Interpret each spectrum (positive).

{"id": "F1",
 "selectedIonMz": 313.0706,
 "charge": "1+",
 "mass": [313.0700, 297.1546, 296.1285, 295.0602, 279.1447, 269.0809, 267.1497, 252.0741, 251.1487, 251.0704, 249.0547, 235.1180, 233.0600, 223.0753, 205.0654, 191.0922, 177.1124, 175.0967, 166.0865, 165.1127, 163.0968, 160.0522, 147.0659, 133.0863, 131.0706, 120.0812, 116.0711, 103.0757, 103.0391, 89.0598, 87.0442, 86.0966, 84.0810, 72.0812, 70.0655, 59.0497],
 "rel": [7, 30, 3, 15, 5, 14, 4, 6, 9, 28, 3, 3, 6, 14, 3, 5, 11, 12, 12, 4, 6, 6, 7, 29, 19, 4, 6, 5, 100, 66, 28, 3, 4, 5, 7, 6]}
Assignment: Ion C17H13O6+, likely [M+H]+ of C17H12O6; structure open. Eluted at 1.9 min.

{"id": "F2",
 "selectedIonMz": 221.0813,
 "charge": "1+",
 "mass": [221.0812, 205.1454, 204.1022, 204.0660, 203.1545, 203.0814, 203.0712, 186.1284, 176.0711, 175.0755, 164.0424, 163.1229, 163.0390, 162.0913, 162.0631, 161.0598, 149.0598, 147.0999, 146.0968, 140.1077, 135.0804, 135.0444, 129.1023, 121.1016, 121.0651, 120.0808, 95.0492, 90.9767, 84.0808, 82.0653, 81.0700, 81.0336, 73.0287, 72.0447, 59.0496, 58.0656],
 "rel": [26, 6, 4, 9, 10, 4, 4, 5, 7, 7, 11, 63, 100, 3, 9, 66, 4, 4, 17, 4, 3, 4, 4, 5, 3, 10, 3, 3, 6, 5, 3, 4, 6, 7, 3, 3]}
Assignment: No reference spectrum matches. No confident formula. Neutral losses: C2H4O2 to 161.0598. Fragments with one fitting formula: 84.0808 C5H10N+, 73.0287 C3H5O2+, 72.0447 C3H6NO+. Eluted at 2.0 min.

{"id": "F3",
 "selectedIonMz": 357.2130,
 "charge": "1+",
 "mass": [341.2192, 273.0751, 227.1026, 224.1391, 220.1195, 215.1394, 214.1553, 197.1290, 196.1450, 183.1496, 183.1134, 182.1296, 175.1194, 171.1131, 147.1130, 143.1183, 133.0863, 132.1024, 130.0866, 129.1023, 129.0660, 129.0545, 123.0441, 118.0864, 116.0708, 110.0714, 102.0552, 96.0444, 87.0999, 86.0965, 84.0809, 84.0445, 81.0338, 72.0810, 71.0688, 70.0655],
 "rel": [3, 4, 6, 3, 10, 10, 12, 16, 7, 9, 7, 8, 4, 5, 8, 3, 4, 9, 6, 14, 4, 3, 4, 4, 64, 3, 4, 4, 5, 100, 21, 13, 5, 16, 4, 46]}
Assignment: Ion formula probably C16H29N4O5+. This ion alone may not settle the call. (p = 0.84). Eluted at 2.0 min.
Peak formulas, by exact mass: 70.0655 = C4H8N+; 72.0810 = C4H10N+; 81.0338 = C5H5O+; 84.0445 = C4H6NO+; 84.0809 = C5H10N+; 86.0965 = C5H12N+; 116.0708 = C5H10NO2+; 129.0660 = C5H9N2O2+; 129.1023 = C6H13N2O+; 130.0866 = C6H12NO2+; 132.1024 = C6H14NO2+; 133.0863 = C6H13O3+; 147.1130 = C6H15N2O2+; 171.1131 = C8H15N2O2+; 182.1296 = C9H16N3O+; 183.1134 = C9H15N2O2+; 183.1496 = C10H19N2O+; 196.1450 = C10H18N3O+; 197.1290 = C10H17N2O2+; 214.1553 = C10H20N3O2+; 215.1394 = C10H19N2O3+; 227.1026 = C10H15N2O4+

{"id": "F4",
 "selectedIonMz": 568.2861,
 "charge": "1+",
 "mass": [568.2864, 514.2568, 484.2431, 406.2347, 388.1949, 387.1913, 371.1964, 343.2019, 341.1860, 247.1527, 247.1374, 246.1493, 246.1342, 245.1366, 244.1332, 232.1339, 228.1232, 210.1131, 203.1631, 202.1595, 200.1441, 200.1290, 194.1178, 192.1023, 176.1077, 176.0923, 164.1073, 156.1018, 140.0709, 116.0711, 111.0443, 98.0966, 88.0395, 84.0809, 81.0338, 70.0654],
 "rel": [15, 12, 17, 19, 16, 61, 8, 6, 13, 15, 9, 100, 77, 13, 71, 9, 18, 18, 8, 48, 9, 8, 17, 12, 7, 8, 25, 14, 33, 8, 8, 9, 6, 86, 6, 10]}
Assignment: Ion C27H42N3O10+, likely [M+H]+ of C27H41N3O10; structure open. Class: Carboxylic acids and derivatives. (p = 0.84). Eluted at 2.0 min.
Chance of each structure for C27H41N3O10 [M+H]+: O=C(O)C(CCc1ccccc1)NC(CCCCNCC(=O)C(O)C(O)C(O)CO)C(=O)N1CCCC1C(=O)O (in silico) (0.21); none of these (0.79)
Peak formulas, by exact mass: 70.0654 = C4H8N+; 81.0338 = C5H5O+; 84.0809 = C5H10N+; 88.0395 = C3H6NO2+; 98.0966 = C6H12N+; 111.0443 = C6H7O2+; 116.0711 = C5H10NO2+; 140.0709 = C7H10NO2+; 156.1018 = C8H14NO2+; 164.1073 = C10H14NO+; 176.0923 = C7H14NO4+; 176.1077 = C11H14NO+; 192.1023 = C11H14NO2+; 194.1178 = C11H16NO2+; 200.1290 = C10H18NO3+; 200.1441 = C14H18N+; 202.1595 = C14H20N+; 210.1131 = C11H16NO3+; 228.1232 = C11H18NO4+; 232.1339 = C14H18NO2+; 244.1332 = C15H18NO2+; 246.1342 = C11H20NO5+; 246.1493 = C15H20NO2+; 341.1860 = C20H25N2O3+; 343.2019 = C20H27N2O3+; 371.1964 = C21H27N2O4+; 387.1913 = C21H27N2O5+; 406.2347 = C21H32N3O5+; 484.2431 = C23H36N2O9+•; 514.2568 = C27H36N3O7+; 568.2864 = precursor

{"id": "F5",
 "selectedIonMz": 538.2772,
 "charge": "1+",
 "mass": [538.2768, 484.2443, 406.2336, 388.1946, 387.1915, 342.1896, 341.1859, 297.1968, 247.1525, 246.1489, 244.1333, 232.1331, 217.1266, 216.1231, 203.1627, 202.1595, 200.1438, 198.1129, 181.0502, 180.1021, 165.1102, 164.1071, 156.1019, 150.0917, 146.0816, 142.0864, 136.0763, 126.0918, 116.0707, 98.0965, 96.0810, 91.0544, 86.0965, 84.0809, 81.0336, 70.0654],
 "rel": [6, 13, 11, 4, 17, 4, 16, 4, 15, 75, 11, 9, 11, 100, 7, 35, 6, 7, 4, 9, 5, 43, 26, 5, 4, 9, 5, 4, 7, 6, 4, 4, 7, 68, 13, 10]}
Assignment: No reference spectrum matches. No confident formula. Fragments with one fitting formula: 164.1071 C10H14NO+, 156.1019 C8H14NO2+, 142.0864 C7H12NO2+, 116.0707 C5H10NO2+, 98.0965 C6H12N+, 86.0965 C5H12N+, 84.0809 C5H10N+, 81.0336 C5H5O+, 70.0654 C4H8N+. Often a marker: 84.0809 (lysine or pipecolate immonium); isomers are possible. Eluted at 2.1 min.

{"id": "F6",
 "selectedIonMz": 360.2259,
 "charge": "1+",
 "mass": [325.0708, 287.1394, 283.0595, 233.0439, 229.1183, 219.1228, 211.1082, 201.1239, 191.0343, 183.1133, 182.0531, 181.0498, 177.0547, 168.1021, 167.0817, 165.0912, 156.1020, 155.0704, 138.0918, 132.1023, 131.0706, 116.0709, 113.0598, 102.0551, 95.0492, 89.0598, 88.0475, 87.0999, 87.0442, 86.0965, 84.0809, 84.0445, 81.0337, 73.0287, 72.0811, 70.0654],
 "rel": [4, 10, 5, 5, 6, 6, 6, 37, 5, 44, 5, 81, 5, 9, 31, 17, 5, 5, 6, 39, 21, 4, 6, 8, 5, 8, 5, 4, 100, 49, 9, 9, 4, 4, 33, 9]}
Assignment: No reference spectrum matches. No confident formula. Fragments with one fitting formula: 168.1021 C9H14NO2+, 167.0817 C8H11N2O2+, 165.0912 C10H13O2+, 138.0918 C8H12NO+, 132.1023 C6H14NO2+, 131.0706 C6H11O3+, 113.0598 C6H9O2+, 102.0551 C4H8NO2+, 89.0598 C4H9O2+, 87.0442 C4H7O2+, 86.0965 C5H12N+, 84.0809 C5H10N+, 84.0445 C4H6NO+, 72.0811 C4H10N+, 70.0654 C4H8N+. Often a marker: 86.0965 (leucine or isoleucine immonium); isomers are possible. Eluted at 2.2 min.

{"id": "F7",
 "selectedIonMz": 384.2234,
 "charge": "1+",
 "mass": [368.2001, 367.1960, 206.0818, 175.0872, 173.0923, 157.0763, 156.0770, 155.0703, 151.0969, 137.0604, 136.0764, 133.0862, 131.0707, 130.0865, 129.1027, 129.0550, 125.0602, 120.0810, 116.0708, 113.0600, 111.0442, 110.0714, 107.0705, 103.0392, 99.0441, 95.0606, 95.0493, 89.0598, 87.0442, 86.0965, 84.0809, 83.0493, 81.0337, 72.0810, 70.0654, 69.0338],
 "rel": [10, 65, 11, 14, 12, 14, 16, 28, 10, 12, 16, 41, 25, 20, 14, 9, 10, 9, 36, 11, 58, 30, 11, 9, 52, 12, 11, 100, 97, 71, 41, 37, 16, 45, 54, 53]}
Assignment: Ion formula probably C16H34NO9+. (p = 0.81). Eluted at 2.2 min.
Peak formulas, by exact mass: 69.0338 = C4H5O+; 81.0337 = C5H5O+; 83.0493 = C5H7O+; 87.0442 = C4H7O2+; 89.0598 = C4H9O2+; 95.0493 = C6H7O+; 99.0441 = C5H7O2+; 103.0392 = C4H7O3+; 107.0705 = C4H11O3+; 111.0442 = C6H7O2+; 113.0600 = C6H9O2+; 125.0602 = C7H9O2+; 129.0550 = C6H9O3+; 131.0707 = C6H11O3+; 133.0862 = C6H13O3+; 137.0604 = C8H9O2+; 151.0969 = C6H15O4+; 155.0703 = C8H11O3+; 206.0818 = C11H12NO3+; 367.1960 = C16H31O9+

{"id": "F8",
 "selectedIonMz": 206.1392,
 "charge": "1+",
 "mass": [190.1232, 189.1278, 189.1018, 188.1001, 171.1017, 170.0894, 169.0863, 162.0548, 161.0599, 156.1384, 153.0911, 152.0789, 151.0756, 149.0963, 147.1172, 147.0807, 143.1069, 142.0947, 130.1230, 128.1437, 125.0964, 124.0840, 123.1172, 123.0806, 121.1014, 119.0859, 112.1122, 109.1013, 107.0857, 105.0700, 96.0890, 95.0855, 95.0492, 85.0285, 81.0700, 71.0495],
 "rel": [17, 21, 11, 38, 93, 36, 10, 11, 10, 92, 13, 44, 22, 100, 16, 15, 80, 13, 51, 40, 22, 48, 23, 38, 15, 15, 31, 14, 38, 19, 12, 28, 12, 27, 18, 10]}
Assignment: Ion formula probably C9H20NO4+. This ion alone may not settle the call. Eluted at 2.3 min.

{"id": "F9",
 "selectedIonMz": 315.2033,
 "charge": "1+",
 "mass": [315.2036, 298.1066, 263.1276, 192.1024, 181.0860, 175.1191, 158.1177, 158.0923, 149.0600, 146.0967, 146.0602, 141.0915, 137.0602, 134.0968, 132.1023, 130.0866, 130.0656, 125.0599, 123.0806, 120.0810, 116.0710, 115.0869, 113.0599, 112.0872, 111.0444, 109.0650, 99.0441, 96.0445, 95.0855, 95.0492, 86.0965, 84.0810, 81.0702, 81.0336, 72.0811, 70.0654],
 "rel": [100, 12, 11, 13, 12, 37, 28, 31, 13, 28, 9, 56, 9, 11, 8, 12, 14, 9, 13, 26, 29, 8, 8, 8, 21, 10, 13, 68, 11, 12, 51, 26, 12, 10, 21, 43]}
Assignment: Ion formula probably C14H27N4O4+. A better scan would help confirm this. (p = 0.86). Eluted at 2.3 min.
Peak formulas, by exact mass: 70.0654 = C4H8N+; 72.0811 = C4H10N+; 81.0336 = C5H5O+; 81.0702 = C6H9+; 84.0810 = C5H10N+; 86.0965 = C5H12N+; 95.0492 = C6H7O+; 95.0855 = C7H11+; 96.0445 = C5H6NO+; 99.0441 = C5H7O2+; 109.0650 = C7H9O+; 111.0444 = C6H7O2+; 112.0872 = C5H10N3+; 113.0599 = C6H9O2+; 115.0869 = C5H11N2O+; 116.0710 = C5H10NO2+; 120.0810 = C8H10N+; 123.0806 = C8H11O+; 125.0599 = C7H9O2+; 130.0656 = C9H8N+; 130.0866 = C6H12NO2+; 132.1023 = C6H14NO2+; 134.0968 = C9H12N+; 137.0602 = C8H9O2+; 141.0915 = C8H13O2+; 146.0602 = C9H8NO+; 146.0967 = C10H12N+; 149.0600 = C9H9O2+; 158.0923 = C6H12N3O2+; 158.1177 = C8H16NO2+; 175.1191 = C6H15N4O2+; 181.0860 = C10H13O3+; 192.1024 = C11H14NO2+; 315.2036 = precursor

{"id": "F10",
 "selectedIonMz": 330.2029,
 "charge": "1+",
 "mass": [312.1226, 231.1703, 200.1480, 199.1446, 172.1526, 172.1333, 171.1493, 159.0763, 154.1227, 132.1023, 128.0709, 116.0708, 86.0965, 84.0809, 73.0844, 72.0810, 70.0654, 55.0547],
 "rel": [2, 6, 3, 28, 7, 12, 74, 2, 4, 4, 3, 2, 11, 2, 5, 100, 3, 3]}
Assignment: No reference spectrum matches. Formula candidates: C15H28N3O5+ (86% of fragment height). Fragments with one fitting formula: 172.1333 C9H18NO2+, 171.1493 C9H19N2O+, 86.0965 C5H12N+, 72.0810 C4H10N+. Eluted at 2.4 min.

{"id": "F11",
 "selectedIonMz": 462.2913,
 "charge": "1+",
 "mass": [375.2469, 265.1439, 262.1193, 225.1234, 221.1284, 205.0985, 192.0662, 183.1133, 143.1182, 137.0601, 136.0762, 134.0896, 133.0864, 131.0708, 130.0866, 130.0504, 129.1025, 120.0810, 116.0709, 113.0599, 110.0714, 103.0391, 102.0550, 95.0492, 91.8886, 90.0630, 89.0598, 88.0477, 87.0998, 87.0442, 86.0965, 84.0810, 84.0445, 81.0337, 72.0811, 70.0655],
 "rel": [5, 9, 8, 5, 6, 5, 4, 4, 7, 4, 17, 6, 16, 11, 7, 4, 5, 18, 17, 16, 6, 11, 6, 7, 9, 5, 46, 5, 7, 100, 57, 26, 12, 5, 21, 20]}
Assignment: The ion is C19H44NO11+. Class: Glycerolipids. A better scan would help confirm this. (p = 0.97). Eluted at 2.6 min.
Peak formulas, by exact mass: 81.0337 = C5H5O+; 87.0442 = C4H7O2+; 89.0598 = C4H9O2+; 95.0492 = C6H7O+; 103.0391 = C4H7O3+; 113.0599 = C6H9O2+; 131.0708 = C6H11O3+; 133.0864 = C6H13O3+; 137.0601 = C8H9O2+; 192.0662 = C10H10NO3+

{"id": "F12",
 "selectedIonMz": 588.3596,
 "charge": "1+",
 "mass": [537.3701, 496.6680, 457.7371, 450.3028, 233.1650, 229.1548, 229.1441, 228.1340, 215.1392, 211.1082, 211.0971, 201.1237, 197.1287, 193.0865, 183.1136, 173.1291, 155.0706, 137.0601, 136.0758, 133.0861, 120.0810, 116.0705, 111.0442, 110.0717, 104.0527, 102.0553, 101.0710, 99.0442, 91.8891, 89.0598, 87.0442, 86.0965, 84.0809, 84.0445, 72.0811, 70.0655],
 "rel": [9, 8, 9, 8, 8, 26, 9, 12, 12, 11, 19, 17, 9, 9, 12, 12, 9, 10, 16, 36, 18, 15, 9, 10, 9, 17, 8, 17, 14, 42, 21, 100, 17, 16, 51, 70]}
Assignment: Ion formula probably C26H54NO13+. This ion alone may not settle the call. (p = 0.61). Eluted at 2.7 min.
Peak formulas, by exact mass: 70.0655 = C4H8N+; 72.0811 = C4H10N+; 84.0445 = C4H6NO+; 84.0809 = C5H10N+; 86.0965 = C5H12N+; 87.0442 = C4H7O2+; 89.0598 = C4H9O2+; 99.0442 = C5H7O2+; 102.0553 = C4H8NO2+; 111.0442 = C6H7O2+; 116.0705 = C5H10NO2+; 120.0810 = C8H10N+; 133.0861 = C6H13O3+; 136.0758 = C8H10NO+; 137.0601 = C8H9O2+; 155.0706 = C8H11O3+; 193.0865 = C11H13O3+; 211.0971 = C11H15O4+; 229.1441 = C12H21O4+

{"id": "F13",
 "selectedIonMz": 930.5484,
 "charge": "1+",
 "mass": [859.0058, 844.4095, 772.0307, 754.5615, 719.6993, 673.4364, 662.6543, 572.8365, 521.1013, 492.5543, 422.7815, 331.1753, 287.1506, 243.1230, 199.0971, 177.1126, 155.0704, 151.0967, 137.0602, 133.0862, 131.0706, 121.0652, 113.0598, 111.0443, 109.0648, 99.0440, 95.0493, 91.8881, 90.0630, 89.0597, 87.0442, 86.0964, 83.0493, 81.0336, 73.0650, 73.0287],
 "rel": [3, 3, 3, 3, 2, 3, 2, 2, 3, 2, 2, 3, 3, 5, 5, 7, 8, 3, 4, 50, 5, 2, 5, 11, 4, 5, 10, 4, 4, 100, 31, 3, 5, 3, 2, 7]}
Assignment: Ion C40H84NO22+, likely [2M+NH4]+ of C20H40O11; structure open. This ion alone may not settle the call. (p = 0.79). Eluted at 2.9 min.
Peak formulas, by exact mass: 73.0287 = C3H5O2+; 83.0493 = C5H7O+; 87.0442 = C4H7O2+; 89.0597 = C4H9O2+; 95.0493 = C6H7O+; 99.0440 = C5H7O2+; 109.0648 = C7H9O+; 111.0443 = C6H7O2+; 113.0598 = C6H9O2+; 131.0706 = C6H11O3+; 133.0862 = C6H13O3+; 137.0602 = C8H9O2+; 155.0704 = C8H11O3+; 177.1126 = C8H17O4+; 199.0971 = C10H15O4+; 243.1230 = C12H19O5+

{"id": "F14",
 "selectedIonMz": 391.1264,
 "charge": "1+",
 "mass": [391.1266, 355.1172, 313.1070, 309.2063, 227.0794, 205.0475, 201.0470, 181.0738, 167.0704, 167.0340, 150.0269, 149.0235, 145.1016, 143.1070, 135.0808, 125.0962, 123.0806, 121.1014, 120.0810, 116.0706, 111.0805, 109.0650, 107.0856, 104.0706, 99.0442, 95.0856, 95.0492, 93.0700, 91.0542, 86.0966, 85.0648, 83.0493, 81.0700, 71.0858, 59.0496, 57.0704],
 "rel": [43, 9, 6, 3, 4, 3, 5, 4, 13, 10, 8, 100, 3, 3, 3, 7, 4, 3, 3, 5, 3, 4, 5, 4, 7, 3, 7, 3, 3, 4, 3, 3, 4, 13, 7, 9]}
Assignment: Ion C20H20N2NaO5+, likely [M+Na]+ of C20H20N2O5; structure open. (p = 0.83). Eluted at 3.3 min.
Chance of each structure for C20H20N2O5 [M+Na]+: COCN1C(=O)N(COC)C(=O)C(c2ccccc2)(c2ccccc2)C1=O (0.14); none of these (0.86)
Peak formulas, by exact mass: 57.0704 = C4H9+; 59.0496 = C3H7O+; 71.0858 = C5H11+; 81.0700 = C6H9+; 86.0966 = C5H12N+; 95.0492 = C6H7O+; 99.0442 = C5H7O2+; 107.0856 = C8H11+; 116.0706 = C5H10NO2+; 125.0962 = C8H13O+; 149.0235 = C8H5O3+; 167.0340 = C8H7O4+; 167.0704 = C9H11O3+; 181.0738 = C10H10N2Na+; 313.1070 = C18H17O5+; 391.1266 = precursor

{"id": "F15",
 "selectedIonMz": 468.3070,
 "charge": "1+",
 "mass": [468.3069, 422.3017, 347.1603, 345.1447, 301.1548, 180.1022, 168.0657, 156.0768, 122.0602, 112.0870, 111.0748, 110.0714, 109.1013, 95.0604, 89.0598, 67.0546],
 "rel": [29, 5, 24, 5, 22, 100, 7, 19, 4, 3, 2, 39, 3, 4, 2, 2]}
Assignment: Ion formula probably C24H42N3O6+. (p = 0.52). Eluted at 3.4 min.
Peak formulas, by exact mass: 110.0714 = C5H8N3+; 122.0602 = C7H8NO+; 156.0768 = C6H10N3O2+; 168.0657 = C8H10NO3+; 180.1022 = C10H14NO2+; 422.3017 = C23H40N3O4+; 468.3069 = precursor

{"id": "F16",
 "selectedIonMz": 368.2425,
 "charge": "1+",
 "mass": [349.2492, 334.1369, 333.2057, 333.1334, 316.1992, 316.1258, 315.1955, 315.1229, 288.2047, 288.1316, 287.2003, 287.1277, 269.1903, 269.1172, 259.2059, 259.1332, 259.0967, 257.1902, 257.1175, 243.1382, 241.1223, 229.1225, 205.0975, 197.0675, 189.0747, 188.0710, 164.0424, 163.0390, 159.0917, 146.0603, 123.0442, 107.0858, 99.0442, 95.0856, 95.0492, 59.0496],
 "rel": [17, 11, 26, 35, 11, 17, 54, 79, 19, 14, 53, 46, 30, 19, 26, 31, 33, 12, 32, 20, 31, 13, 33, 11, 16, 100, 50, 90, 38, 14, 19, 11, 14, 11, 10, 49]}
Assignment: Ion formula probably C20H34NO5+. A better scan would help confirm this. Eluted at 3.4 min.

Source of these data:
Source: Homo sapiens
Instrument: Q Exactive
Study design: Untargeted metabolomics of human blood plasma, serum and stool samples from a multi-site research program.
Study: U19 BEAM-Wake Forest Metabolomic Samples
